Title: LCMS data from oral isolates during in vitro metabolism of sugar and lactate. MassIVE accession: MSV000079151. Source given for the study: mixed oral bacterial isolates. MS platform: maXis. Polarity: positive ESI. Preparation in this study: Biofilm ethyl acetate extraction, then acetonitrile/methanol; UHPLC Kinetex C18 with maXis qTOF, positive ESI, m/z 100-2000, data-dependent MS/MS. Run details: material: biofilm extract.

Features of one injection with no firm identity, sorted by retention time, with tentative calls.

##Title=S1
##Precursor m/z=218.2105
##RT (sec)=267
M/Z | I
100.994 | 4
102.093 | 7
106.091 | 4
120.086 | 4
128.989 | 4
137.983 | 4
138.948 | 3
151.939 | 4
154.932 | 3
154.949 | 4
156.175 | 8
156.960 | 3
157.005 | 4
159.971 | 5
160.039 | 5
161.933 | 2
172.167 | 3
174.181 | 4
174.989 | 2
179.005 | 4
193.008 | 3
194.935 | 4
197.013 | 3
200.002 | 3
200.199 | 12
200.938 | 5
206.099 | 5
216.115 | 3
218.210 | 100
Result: Best ion formula, uncertain: C12H28NO2+. This scan alone may not settle the call.

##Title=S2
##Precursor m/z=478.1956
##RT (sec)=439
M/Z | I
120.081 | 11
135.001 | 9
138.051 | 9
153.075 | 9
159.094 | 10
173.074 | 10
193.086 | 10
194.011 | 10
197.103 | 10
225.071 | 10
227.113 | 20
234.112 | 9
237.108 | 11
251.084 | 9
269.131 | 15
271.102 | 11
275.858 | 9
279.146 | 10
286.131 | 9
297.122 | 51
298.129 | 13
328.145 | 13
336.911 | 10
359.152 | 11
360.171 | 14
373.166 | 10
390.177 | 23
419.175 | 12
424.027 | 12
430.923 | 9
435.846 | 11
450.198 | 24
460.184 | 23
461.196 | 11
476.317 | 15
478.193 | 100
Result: Best ion formula, uncertain: C26H28N3O6+. This scan alone may not settle the call.
Peak formulas, by exact mass: 120.081 C8H10N+; 153.075 C5H13O5+; 193.086 C11H13O3+; 197.103 C7H17O6+; 234.112 C13H16NO3+; 237.108 C8H17N2O6+; 297.122 C17H17N2O3+; 298.129 C14H20NO6+; 328.145 C21H18N3O+; 360.171 C22H22N3O2+; 373.166 C21H25O6+; 450.198 C25H28N3O5+; 460.184 C26H26N3O5+; 478.193 C26H28N3O6+ (precursor)

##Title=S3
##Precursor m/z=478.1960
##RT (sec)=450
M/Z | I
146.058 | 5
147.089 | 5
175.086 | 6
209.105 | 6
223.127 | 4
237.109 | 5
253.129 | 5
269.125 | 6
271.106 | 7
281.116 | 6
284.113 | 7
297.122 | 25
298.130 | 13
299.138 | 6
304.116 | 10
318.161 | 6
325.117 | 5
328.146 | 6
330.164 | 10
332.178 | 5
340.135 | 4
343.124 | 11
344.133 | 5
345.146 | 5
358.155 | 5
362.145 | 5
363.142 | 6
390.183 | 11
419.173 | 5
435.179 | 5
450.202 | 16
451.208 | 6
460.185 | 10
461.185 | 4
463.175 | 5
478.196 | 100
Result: Losses from the precursor: H2O to 460.185, CO to 450.202, C6H12O6 to 298.130. Formula candidates: C26H28N3O6+ (score 0.08, explains 96%). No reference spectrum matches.

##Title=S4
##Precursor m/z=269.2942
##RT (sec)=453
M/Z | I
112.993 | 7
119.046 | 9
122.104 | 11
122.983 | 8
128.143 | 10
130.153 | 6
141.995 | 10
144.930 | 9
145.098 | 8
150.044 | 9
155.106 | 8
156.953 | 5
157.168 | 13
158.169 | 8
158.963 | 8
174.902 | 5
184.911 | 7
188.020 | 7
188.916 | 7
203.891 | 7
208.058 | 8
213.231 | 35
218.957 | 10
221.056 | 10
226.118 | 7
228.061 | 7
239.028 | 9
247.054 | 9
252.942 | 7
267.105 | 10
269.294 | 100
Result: Losses from the precursor: C4H8 to 213.231. By mass alone: 157.168 C9H21N2+, 128.143 C8H18N+. No confident formula. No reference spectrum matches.

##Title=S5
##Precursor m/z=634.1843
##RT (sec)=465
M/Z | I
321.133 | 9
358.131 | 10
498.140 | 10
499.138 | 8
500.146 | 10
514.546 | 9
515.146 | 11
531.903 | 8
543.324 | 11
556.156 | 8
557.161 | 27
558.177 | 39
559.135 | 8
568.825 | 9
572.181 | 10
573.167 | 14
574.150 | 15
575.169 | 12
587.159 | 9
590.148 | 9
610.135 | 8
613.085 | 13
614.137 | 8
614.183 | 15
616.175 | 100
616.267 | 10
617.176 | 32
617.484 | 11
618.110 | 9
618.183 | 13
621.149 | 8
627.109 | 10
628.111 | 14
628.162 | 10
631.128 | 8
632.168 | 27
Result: Formula candidates: C26H31F3N3O12+ (score 0.84, explains 79%); C35H28N3O9+ (score 0.16, explains 75%). Top candidate: [M+H]+ of C26H30F3N3O12. Under C26H31F3N3O12+: fragment formulas: 616.175 C26H29F3N3O11+, 614.183 C26H30F2N3O12+, 590.148 C25H27F3NO12+, 573.167 C25H28F3N2O10+. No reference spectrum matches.

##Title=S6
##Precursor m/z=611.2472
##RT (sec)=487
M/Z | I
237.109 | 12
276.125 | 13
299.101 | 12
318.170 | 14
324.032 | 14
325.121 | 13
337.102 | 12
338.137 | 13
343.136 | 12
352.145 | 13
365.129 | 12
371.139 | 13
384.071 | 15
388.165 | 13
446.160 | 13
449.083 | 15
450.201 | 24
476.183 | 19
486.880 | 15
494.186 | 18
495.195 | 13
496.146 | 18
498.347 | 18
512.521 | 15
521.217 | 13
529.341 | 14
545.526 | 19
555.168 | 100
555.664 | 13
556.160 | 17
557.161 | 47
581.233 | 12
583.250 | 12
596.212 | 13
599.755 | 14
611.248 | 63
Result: Losses from the precursor: CO to 583.250, CH2O to 581.233. No confident formula. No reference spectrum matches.

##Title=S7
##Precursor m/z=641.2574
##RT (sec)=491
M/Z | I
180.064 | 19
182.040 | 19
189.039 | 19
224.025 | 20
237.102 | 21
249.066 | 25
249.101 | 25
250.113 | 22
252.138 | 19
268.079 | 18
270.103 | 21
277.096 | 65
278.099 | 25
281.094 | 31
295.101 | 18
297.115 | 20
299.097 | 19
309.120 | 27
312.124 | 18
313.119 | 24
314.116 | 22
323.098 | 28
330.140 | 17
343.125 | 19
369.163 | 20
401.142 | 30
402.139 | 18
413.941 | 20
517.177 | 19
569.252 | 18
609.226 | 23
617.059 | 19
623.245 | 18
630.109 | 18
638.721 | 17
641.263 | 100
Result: Losses from the precursor: H2O to 623.245, CH4O to 609.226. Formula candidates: C29H41N2O14+ (score 0.26, explains 96%). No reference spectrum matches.

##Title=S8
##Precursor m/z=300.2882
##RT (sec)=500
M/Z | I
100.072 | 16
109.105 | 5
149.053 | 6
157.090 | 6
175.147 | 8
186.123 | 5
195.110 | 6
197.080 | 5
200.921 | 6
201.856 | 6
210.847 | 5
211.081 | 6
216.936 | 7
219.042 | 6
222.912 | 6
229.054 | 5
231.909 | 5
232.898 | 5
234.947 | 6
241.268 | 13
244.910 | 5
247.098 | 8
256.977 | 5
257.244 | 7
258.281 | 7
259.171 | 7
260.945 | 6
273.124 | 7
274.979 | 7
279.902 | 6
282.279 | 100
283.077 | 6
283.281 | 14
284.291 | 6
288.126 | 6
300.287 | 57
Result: Best ion formula, uncertain: C18H38NO2+.
Peak formulas, by exact mass: 257.244 C16H33O2+; 258.281 C16H36NO+; 282.279 C18H36NO+; 300.287 C18H38NO2+ (precursor)
